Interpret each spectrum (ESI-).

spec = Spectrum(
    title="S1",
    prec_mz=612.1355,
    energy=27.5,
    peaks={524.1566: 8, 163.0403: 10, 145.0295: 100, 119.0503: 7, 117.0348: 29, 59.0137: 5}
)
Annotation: Candidate ion formulas, none certain: C29H26NO14- 0.80. Top candidate: [M-H]- of C29H27NO14. If C29H26NO14-: peaks explained: 524.1566 C27H26NO10-, 163.0403 C9H7O3-, 145.0295 C9H5O2-, 119.0503 C8H7O-, 117.0348 C8H5O-, 59.0137 C2H3O2-.

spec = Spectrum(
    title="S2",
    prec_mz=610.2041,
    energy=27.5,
    peaks={566.2130: 11, 535.1910: 14, 534.1881: (100, "C28H28N3O8- loss of C2H4O3"), 490.1984: (37, "C27H28N3O6-"), 431.1786: 4, 430.1768: (29, "C22H26N2O7-•"), 388.1687: 6, 307.1105: (4, "C18H15N2O3-"), 295.1093: (13, "C17H15N2O3-"), 283.1089: (33, "C16H15N2O3-"), 277.0988: (5, "C17H13N2O2-"), 251.1191: (7, "C16H15N2O-"), 239.1189: (8, "C15H15N2O-"), 152.0717: (5, "C8H10NO2-"), 134.0612: (35, "C8H8NO-"), 122.0615: (8, "C7H8NO-"), 106.0665: (5, "C7H8N-"), 59.0138: (38, "C2H3O2-")}
)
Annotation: Likely formula C30H33N3O11 ([M-H]-, ion C30H32N3O11-).

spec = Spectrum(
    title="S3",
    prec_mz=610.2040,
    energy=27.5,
    peaks={566.2129: 17, 535.1910: 14, 534.1882: (100, "C28H28N3O8- loss of C2H4O3"), 506.3382: 5, 490.1991: (31, "C27H28N3O6-"), 430.1773: (17, "C25H24N3O4-"), 295.1087: (14, "C17H15N2O3-"), 283.1093: (38, "C16H15N2O3-"), 269.0461: (7, "C15H9O5-"), 239.1186: (6, "C15H15N2O-"), 161.0245: (5, "C9H5O3-"), 152.0715: (5, "C8H10NO2-"), 135.0451: (13, "C8H7O2-"), 134.0613: (27, "C8H8NO-"), 122.0612: (7, "C7H8NO-"), 72.9929: (5, "C2HO3-"), 61.9883: 18, 59.0138: (45, "C2H3O2-")}
)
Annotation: Ion formula probably C30H32N3O11-.

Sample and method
Source given for the study: Perilla frutescens
Mass spectrometer: Q Exactive
Title: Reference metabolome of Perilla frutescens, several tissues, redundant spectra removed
